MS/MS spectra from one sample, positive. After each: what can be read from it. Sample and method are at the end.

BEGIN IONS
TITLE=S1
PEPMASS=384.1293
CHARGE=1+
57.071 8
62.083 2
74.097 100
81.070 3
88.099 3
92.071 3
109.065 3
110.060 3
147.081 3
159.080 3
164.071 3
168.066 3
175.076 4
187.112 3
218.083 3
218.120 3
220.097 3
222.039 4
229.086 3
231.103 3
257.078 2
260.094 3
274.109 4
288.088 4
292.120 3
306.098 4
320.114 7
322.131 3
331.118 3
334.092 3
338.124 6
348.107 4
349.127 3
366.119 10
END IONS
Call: Ion formula probably C17H22NO9+. This scan alone may not settle the call. Eluted at 2.7 min.

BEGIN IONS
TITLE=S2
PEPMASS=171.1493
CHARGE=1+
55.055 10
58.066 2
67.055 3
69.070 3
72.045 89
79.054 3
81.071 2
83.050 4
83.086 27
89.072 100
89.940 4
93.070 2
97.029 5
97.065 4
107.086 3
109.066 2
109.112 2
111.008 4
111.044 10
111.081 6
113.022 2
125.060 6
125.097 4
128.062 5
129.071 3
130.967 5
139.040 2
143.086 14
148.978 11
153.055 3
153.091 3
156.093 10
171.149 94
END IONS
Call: C9H19N2O+; most likely C9H18N2O as [M+H]+. No structure assigned. Eluted at 2.7 min.
Chance of each structure for C9H18N2O [M+H]+: 3-Cyclohexyl-1,1-dimethylurea, CN(C)C(=O)NC1CCCCC1 (23%); not listed (77%)

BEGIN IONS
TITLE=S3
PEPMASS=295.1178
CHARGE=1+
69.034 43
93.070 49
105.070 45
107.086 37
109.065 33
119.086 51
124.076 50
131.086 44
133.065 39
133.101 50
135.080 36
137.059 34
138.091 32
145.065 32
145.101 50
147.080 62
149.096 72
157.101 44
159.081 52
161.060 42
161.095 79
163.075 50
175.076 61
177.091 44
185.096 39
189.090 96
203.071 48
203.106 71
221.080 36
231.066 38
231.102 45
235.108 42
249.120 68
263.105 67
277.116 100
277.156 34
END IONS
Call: Composition C15H19O6+; not identified further. Eluted at 2.8 min.
Chance of each structure for C15H18O6 [M+H]+: CC1=CC2OOC13C1OC(=O)C(C)C1C(O)CC3(C)C2=O (13%); Merrilactone A, CC12OC3C4(C)C(=O)OCC4(C)C4(CC1O)OC(=O)CC324 (5%); not listed (82%)

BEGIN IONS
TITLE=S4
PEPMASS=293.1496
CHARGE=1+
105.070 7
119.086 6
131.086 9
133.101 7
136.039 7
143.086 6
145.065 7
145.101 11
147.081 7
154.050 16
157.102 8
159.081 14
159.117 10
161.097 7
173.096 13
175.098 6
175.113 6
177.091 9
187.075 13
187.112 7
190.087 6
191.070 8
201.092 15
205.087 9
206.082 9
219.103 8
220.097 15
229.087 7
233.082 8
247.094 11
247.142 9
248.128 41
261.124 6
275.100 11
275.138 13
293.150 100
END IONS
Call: Composition C15H21N2O4+; not identified further. This scan alone may not settle the call. Eluted at 2.9 min.
Chance of each structure for C15H20N2O4 [M+H]+: Bripiodionen, CC(C)C1OC(=C2C(=O)C(CC(N)=O)N=C2O)C=CC1C (10%); Epiderstatin, CC1CC(C)C(O)=NC1=CC(=O)CC1CC(=O)N=C(O)C1 (9%); not listed (81%)

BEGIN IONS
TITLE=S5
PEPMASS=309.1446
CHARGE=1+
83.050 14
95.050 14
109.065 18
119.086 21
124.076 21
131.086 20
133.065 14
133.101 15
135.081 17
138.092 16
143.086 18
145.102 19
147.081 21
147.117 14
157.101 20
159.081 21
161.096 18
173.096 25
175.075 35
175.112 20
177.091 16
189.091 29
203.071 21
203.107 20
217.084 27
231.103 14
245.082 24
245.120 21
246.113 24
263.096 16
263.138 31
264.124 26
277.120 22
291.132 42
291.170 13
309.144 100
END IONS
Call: Ion formula probably C15H21N2O5+. Eluted at 2.9 min.

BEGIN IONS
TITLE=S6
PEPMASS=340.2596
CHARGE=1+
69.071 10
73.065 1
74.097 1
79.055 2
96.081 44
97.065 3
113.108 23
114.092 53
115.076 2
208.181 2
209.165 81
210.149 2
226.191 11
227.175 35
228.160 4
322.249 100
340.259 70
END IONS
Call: Composition C18H34N3O3+; not identified further. Likely class: Lactams. Eluted at 3.1 min.

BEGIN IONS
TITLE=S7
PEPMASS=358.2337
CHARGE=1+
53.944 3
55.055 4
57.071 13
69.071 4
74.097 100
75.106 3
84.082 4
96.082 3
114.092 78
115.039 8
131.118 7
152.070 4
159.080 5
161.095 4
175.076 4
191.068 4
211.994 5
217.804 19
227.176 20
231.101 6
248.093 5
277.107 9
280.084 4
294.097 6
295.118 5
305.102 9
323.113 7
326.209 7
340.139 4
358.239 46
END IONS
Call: Formula candidates: C17H32N3O5+ 0.40. Fragments with one fitting formula: 115.039 C5H7O3+, 114.092 C6H12NO+, 74.097 C4H12N+, 57.071 C4H9+. Eluted at 3.1 min.

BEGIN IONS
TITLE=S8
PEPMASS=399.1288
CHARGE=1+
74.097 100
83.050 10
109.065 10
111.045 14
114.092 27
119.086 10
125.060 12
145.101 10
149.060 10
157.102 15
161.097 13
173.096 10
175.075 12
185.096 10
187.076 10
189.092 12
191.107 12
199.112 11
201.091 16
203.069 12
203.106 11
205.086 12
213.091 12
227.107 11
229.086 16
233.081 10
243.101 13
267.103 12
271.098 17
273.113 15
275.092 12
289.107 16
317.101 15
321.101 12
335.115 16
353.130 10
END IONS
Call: C18H23O10+; most likely C18H22O10 as [M+H]+. No structure assigned. Eluted at 3.2 min.

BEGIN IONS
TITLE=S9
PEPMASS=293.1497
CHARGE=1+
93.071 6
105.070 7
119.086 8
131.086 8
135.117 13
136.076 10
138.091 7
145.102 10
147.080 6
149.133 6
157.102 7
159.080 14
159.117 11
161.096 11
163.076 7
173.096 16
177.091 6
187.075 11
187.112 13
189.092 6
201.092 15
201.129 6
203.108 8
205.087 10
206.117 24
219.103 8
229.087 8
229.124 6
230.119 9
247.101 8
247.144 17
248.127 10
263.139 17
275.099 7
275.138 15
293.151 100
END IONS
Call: Ion formula probably C15H21N2O4+. This scan alone may not settle the call. Eluted at 3.2 min.

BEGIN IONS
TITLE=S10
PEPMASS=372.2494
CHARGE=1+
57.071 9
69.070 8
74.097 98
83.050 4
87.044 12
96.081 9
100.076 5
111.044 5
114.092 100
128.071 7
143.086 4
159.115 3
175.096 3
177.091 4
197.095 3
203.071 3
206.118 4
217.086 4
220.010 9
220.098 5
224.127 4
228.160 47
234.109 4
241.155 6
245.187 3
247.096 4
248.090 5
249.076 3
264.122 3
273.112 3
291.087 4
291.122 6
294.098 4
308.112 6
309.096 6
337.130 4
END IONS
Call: C18H34N3O5+; most likely C18H33N3O5 as [M+H]+. No structure assigned. Eluted at 3.2 min.

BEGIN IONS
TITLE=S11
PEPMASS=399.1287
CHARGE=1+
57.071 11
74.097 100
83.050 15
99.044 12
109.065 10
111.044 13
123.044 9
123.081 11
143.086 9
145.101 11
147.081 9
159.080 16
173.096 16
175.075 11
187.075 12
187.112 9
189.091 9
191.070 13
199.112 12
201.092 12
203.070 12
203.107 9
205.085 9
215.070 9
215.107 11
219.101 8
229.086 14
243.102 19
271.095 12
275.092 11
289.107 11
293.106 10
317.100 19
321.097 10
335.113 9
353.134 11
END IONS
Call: C18H23O10+; most likely C18H22O10 as [M+H]+. No structure assigned. Eluted at 3.3 min.

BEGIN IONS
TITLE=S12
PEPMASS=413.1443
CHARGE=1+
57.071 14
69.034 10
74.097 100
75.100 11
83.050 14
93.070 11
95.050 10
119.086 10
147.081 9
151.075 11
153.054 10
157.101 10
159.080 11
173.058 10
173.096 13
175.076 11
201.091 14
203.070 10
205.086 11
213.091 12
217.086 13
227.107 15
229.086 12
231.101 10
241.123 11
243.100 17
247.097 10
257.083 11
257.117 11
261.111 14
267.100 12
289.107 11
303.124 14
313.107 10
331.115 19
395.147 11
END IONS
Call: C19H25O10+; most likely C19H24O10 as [M+H]+. No structure assigned. This scan alone may not settle the call. Eluted at 3.4 min.

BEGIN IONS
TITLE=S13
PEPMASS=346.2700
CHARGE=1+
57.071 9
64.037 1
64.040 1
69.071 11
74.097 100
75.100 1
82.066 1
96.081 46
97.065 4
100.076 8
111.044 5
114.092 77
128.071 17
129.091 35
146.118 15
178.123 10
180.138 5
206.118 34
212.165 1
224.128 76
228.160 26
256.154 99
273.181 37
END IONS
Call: Ion formula probably C17H36N3O4+. This scan alone may not settle the call. Eluted at 3.4 min.

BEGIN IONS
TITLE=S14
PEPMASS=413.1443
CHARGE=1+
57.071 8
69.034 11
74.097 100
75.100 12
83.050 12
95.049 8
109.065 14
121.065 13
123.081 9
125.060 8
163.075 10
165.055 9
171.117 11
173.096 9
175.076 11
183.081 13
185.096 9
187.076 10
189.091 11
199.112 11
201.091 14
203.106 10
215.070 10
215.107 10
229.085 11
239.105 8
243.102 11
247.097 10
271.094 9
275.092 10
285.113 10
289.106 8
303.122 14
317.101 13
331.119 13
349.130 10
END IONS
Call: Ion formula probably C19H25O10+. Eluted at 3.5 min.

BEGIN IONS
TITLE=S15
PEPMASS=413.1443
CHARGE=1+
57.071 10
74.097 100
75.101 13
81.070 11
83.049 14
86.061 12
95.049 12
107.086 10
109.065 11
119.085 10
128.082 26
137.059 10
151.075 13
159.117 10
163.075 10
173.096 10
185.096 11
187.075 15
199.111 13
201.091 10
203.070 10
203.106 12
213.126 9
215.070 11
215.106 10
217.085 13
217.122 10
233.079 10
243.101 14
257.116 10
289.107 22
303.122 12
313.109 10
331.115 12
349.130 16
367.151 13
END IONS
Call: Composition C19H25O10+; not identified further. This scan alone may not settle the call. Eluted at 3.6 min.

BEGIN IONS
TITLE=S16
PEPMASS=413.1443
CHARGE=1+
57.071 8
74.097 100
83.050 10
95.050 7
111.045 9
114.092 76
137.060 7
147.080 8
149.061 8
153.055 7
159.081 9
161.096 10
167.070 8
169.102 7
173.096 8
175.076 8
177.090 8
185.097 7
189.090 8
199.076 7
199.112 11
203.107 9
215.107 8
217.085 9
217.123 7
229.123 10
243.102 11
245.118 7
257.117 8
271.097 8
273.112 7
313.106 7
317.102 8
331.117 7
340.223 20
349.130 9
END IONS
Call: C19H25O10+; most likely C19H24O10 as [M+H]+. No structure assigned. Some main peaks are unassigned, so the spectrum may be mixed. Eluted at 3.7 min.

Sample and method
Source given for the study: environmental samples
Instrument: Q Exactive HF
Preparation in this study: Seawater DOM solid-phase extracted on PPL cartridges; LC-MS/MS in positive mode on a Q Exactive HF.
Sample: material: seawater dissolved organic matter; extract: PPL solid-phase extraction; method: LC-MS/MS positive mode, Q Exactive HF; setting: incubation experiment E2
Dataset: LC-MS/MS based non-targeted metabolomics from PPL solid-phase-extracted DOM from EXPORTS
Keywords: DOM, LC-MS/MS
Accession: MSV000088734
